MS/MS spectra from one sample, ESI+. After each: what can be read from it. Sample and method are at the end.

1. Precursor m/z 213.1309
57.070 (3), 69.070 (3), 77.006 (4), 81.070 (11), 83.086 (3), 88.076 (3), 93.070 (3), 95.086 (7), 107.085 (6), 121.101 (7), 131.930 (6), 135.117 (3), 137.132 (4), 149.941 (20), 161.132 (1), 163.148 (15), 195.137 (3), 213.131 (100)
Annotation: C12H21OS+; most likely C12H20OS as [M+H]+. No structure assigned. A better scan would help confirm this. Eluted at 3.1 min.
Peak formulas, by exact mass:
  57.070: C4H9+
  69.070: C5H9+
  77.006: C2H5OS+
  81.070: C6H9+
  83.086: C6H11+
  93.070: C7H9+
  95.086: C7H11+
  107.085: C8H11+
  121.101: C9H13+
  135.117: C10H15+
  137.132: C10H17+
  161.132: C12H17+
  163.148: C12H19+
  213.131: precursor

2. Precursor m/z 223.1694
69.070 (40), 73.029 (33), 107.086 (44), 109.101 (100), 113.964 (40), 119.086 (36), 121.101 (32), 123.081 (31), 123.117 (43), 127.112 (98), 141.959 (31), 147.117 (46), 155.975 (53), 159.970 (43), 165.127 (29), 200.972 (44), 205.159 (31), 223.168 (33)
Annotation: C14H23O2+; most likely C14H22O2 as [M+H]+. No structure assigned. Eluted at 3.1 min.
Peak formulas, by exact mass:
  69.070: C5H9+
  73.029: C3H5O2+
  107.086: C8H11+
  109.101: C8H13+
  119.086: C9H11+
  121.101: C9H13+
  123.081: C8H11O+
  123.117: C9H15+
  127.112: C8H15O+
  147.117: C11H15+
  165.127: C11H17O+
  205.159: C14H21O+
  223.168: precursor

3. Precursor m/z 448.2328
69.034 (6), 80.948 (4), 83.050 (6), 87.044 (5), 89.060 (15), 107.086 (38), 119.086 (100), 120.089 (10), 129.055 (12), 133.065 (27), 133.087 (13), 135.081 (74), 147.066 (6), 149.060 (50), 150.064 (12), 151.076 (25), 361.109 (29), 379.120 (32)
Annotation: Ion formula probably C24H34NO7+. Eluted at 3.1 min.
Peak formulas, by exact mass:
  69.034: C4H5O+
  83.050: C5H7O+
  87.044: C4H7O2+
  107.086: C8H11+
  119.086: C9H11+
  129.055: C6H9O3+
  133.065: C9H9O+
  135.081: C9H11O+
  147.066: C6H11O4+
  149.060: C9H9O2+
  151.076: C9H11O2+

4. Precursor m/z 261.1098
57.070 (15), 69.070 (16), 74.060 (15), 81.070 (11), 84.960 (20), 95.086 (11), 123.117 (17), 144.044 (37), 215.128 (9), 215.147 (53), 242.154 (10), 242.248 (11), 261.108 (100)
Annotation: Small ions: 123.117 C9H15+, 95.086 C7H11+, 81.070 C6H9+, 74.060 C3H8NO+, 69.070 C5H9+, 57.070 C4H9+. Eluted at 3.1 min.

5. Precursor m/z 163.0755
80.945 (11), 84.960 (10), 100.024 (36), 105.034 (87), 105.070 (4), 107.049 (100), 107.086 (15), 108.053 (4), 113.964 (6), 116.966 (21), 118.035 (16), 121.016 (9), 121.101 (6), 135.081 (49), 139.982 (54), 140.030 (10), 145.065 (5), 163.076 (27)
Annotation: The ion is C10H11O2+. A better scan would help confirm this. Eluted at 3.1 min.
Peak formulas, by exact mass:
  105.034: C7H5O+
  107.049: C7H7O+
  107.086: C8H11+
  135.081: C9H11O+
  145.065: C10H9O+
  163.076: precursor

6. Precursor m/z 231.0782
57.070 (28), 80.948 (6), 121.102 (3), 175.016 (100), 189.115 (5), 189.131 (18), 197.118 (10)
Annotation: C10H16O4P+; most likely C10H15O4P as [M+H]+. No structure assigned. Eluted at 3.1 min.
Peak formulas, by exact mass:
  57.070: C4H9+
  175.016: C6H8O4P+
Structure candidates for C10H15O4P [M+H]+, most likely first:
  (4-tert-butylphenyl) dihydrogen phosphate, CC(C)(C)c1ccc(OP(=O)(O)O)cc1 10%
  none of these 90%

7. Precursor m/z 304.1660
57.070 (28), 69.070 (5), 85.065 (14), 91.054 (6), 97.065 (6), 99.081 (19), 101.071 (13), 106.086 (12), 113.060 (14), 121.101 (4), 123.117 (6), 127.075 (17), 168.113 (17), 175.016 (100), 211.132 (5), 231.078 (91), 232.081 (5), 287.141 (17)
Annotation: C14H27NO4P+; most likely C14H23O4P as [M+NH4]+. No structure assigned. Eluted at 3.2 min.
Peak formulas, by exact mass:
  57.070: C4H9+
  69.070: C5H9+
  85.065: C5H9O+
  91.054: C7H7+
  97.065: C6H9O+
  99.081: C6H11O+
  121.101: C9H13+
  123.117: C9H15+
  175.016: C6H8O4P+
  231.078: C10H16O4P+
  287.141: C14H24O4P+
Structure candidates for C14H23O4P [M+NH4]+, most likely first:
  dibutyl phenyl phosphate, CCCCOP(=O)(OCCCC)Oc1ccccc1 10%
  (2,4-ditert-butylphenyl) dihydrogen phosphate, CC(C)(C)c1ccc(OP(=O)(O)O)c(C(C)(C)C)c1 9%
  (3,5-ditert-butylphenyl) dihydrogen phosphate, CC(C)(C)c1cc(OP(=O)(O)O)cc(C(C)(C)C)c1 5%
  none of these 76%

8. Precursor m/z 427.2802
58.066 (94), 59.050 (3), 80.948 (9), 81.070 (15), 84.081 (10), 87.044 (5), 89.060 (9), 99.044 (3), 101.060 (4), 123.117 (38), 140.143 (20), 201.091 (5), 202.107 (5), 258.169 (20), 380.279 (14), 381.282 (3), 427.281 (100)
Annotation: C22H39N2O6+; most likely C22H38N2O6 as [M+H]+. No structure assigned. Eluted at 3.2 min.
Peak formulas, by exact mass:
  58.066: C3H8N+
  81.070: C6H9+
  84.081: C5H10N+
  87.044: C4H7O2+
  101.060: C5H9O2+
  123.117: C9H15+
  140.143: C9H18N+
  201.091: C13H13O2+
  202.107: C9H16NO4+
  258.169: C13H24NO4+
  427.281: precursor

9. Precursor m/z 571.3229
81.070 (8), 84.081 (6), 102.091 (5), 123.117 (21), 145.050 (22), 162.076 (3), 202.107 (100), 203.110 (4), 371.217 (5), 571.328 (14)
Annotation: Tentative formulas, best first: C28H47N2O10+ (score 0.60, explains 93%). Assuming C28H47N2O10+: fragments: 371.217 C18H31N2O6+, 202.107 C9H16NO4+, 145.050 C6H9O4+, 123.117 C9H15+, 102.091 C5H12NO+, 84.081 C5H10N+, 81.070 C6H9+. Eluted at 3.2 min.

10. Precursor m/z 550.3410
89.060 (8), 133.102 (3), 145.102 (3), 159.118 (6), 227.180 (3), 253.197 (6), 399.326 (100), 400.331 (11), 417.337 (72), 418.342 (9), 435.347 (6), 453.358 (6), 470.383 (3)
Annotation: The ion is C27H52NO8S+. Eluted at 3.2 min.

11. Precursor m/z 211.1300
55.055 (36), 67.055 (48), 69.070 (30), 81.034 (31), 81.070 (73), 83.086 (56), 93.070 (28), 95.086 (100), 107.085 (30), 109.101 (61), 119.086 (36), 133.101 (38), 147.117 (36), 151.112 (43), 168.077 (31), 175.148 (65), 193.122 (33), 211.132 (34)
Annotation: Ion formula probably C10H20NaO3+. Eluted at 3.2 min.
Peak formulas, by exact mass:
  55.055: C4H7+
  67.055: C5H7+
  69.070: C5H9+
  81.034: C5H5O+
  81.070: C6H9+
  83.086: C6H11+
  93.070: C7H9+
  95.086: C7H11+
  107.085: C8H11+
  109.101: C8H13+
  119.086: C9H11+
  133.101: C10H13+
  151.112: C10H15O+
  211.132: precursor
Structure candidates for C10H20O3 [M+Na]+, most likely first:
  3-Hydroxydecanoic acid, CCCCCCCC(O)CC(=O)O 8%
  10-Hydroxydecanoic acid, O=C(O)CCCCCCCCCO 6%
  2-hydroxydecanoic acid, CCCCCCCCC(O)C(=O)O 4%
  none of these 82%

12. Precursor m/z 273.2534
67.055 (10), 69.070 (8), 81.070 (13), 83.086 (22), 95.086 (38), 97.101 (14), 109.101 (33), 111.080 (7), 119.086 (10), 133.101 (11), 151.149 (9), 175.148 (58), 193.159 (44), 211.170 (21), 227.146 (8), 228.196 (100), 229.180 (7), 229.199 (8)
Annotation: Losses from the precursor: C2H7N to 228.196. Small ions: 109.101 C8H13+, 97.101 C7H13+, 95.086 C7H11+, 83.086 C6H11+, 81.070 C6H9+, 69.070 C5H9+, 67.055 C5H7+. Tentative formulas, best first: C15H33N2O2+ (score 0.09, explains 64%). Eluted at 3.2 min.

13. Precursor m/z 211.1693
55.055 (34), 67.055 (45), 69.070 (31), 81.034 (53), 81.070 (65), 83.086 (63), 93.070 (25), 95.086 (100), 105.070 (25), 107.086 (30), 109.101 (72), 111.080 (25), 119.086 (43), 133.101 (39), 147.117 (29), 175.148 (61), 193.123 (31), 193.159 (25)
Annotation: Likely the lipid FA 13:1;O (C13H24O3, [M+H-H2O]+). Eluted at 3.3 min.
Peak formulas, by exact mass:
  55.055: C4H7+
  67.055: C5H7+
  69.070: C5H9+
  81.034: C5H5O+
  81.070: C6H9+
  83.086: C6H11+
  93.070: C7H9+
  95.086: C7H11+
  105.070: C8H9+
  107.086: C8H11+
  109.101: C8H13+
  111.080: C7H11O+
  133.101: C10H13+
  147.117: C11H15+
  175.148: C13H19+
  193.159: C13H21O+

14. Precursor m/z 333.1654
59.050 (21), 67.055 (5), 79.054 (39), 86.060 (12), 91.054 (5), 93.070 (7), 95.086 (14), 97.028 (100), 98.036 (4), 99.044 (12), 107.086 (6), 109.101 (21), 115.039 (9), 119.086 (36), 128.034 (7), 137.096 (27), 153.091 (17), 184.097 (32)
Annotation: Ion formula probably C17H26NaO5+. Another ion of the same compound would help confirm this. Eluted at 3.3 min.
Peak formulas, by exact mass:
  59.050: C3H7O+
  67.055: C5H7+
  79.054: C6H7+
  91.054: C7H7+
  93.070: C7H9+
  95.086: C7H11+
  97.028: C5H5O2+
  99.044: C5H7O2+
  107.086: C8H11+
  109.101: C8H13+
  115.039: C5H7O3+
  119.086: C9H11+
  137.096: C9H13O+
  153.091: C9H13O2+

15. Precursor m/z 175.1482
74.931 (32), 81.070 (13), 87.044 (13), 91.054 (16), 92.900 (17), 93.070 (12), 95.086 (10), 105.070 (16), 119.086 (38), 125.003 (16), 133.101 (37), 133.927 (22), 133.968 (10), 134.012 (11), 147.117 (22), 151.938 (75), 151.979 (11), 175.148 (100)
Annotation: Ion formula probably C13H19+. May be an in-source fragment. Eluted at 3.3 min.

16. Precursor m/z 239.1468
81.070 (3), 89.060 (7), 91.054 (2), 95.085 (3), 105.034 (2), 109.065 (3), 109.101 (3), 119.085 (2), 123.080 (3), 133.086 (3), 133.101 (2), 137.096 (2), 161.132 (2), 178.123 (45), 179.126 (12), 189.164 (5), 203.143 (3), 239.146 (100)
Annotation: C13H20NO3+; most likely C13H19NO3 as [M+H]+. No structure assigned. The selected precursor is its M+1 isotope peak. Eluted at 3.3 min.

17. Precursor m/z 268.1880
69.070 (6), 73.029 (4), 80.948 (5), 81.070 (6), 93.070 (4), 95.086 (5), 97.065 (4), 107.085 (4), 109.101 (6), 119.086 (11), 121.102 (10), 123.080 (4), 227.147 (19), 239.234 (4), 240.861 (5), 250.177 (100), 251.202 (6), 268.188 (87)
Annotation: Losses from the precursor: H2O to 250.177. Small ions: 69.070 C5H9+. Tentative formulas, best first: C10H26N3O5+ (score 0.27, explains 73%). Eluted at 3.3 min.

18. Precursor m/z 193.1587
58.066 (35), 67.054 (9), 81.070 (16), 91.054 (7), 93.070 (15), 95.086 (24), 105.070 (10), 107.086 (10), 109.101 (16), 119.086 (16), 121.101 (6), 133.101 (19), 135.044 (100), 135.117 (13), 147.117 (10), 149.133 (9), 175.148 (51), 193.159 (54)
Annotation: The ion is C13H21O+. May be an in-source fragment. Eluted at 3.3 min.
Peak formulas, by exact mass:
  67.054: C5H7+
  81.070: C6H9+
  91.054: C7H7+
  93.070: C7H9+
  95.086: C7H11+
  105.070: C8H9+
  107.086: C8H11+
  109.101: C8H13+
  119.086: C9H11+
  121.101: C9H13+
  133.101: C10H13+
  135.117: C10H15+
  147.117: C11H15+
  149.133: C11H17+
  175.148: C13H19+
  193.159: precursor

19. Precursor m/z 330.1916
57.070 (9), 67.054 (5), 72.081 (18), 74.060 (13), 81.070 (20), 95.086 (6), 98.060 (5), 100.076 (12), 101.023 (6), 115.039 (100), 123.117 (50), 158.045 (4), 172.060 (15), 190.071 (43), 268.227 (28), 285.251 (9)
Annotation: Ion formula probably C16H28NO6+. Eluted at 3.3 min.
Peak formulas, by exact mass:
  57.070: C4H9+
  67.054: C5H7+
  72.081: C4H10N+
  74.060: C3H8NO+
  81.070: C6H9+
  95.086: C7H11+
  98.060: C5H8NO+
  100.076: C5H10NO+
  101.023: C4H5O3+
  115.039: C5H7O3+
  123.117: C9H15+
  158.045: C6H8NO4+
  172.060: C7H10NO4+
  190.071: C7H12NO5+

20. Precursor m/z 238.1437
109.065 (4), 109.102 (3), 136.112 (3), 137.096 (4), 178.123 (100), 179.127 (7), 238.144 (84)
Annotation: C13H20NO3+; most likely C13H19NO3 as [M+H]+. No structure assigned. Eluted at 3.3 min.
Peak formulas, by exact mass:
  109.065: C7H9O+
  137.096: C9H13O+
  178.123: C11H16NO+
  238.144: precursor

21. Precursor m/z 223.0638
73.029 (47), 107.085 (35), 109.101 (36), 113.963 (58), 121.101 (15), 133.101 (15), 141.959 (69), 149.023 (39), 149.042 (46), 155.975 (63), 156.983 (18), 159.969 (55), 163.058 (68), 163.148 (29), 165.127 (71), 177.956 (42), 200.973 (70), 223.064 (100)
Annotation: Likely inorganic or metal-containing ion. A better scan would help confirm this. Eluted at 3.3 min.

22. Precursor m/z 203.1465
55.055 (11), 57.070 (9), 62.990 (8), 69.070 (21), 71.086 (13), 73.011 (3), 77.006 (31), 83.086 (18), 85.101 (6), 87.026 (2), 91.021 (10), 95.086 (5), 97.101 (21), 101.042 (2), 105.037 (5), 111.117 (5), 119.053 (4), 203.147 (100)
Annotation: C11H23OS+; most likely C11H22OS as [M+H]+. No structure assigned. Eluted at 3.3 min.
Peak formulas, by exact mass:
  55.055: C4H7+
  57.070: C4H9+
  62.990: CH3OS+
  69.070: C5H9+
  71.086: C5H11+
  73.011: C3H5S+
  77.006: C2H5OS+
  83.086: C6H11+
  85.101: C6H13+
  87.026: C4H7S+
  91.021: C3H7OS+
  95.086: C7H11+
  97.101: C7H13+
  101.042: C5H9S+
  105.037: C4H9OS+
  111.117: C8H15+
  119.053: C5H11OS+
  203.147: precursor

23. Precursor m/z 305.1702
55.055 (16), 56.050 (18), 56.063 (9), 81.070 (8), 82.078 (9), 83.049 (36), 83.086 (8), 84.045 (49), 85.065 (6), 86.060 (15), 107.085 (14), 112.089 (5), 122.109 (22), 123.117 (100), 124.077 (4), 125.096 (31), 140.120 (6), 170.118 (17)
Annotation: Tentative formulas, best first: C13H25N2O6+ (score 0.85, explains 97%). Top candidate: [M+H]+ of C13H24N2O6. Assuming C13H25N2O6+: fragments: 170.118 C9H16NO2+, 125.096 C8H13O+, 124.077 C7H10NO+, 123.117 C9H15+, 107.085 C8H11+, 86.060 C4H8NO+, 85.065 C5H9O+, 84.045 C4H6NO+, 83.086 C6H11+, 83.049 C5H7O+, 81.070 C6H9+, 56.050 C3H6N+, 55.055 C4H7+. Eluted at 3.3 min.

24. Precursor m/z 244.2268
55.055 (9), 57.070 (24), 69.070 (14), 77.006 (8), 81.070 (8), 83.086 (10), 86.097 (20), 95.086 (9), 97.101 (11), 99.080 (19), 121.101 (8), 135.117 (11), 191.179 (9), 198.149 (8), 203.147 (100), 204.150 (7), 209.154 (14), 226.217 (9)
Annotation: The ion is C14H30NO2+. Eluted at 3.4 min.

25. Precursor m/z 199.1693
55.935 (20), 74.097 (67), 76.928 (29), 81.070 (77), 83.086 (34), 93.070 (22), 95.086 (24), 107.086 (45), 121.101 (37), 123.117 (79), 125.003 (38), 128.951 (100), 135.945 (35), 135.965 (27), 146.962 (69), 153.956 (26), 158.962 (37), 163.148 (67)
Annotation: The ion is C12H23O2+. Much of the strong signal is not assigned to this ion. Eluted at 3.4 min.

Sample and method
Source given for the study: environmental samples
MS platform: Q Exactive
Preparation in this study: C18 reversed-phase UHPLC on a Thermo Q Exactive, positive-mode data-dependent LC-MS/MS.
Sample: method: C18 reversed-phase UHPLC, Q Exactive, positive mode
Title: EMP 500 Metabolomics
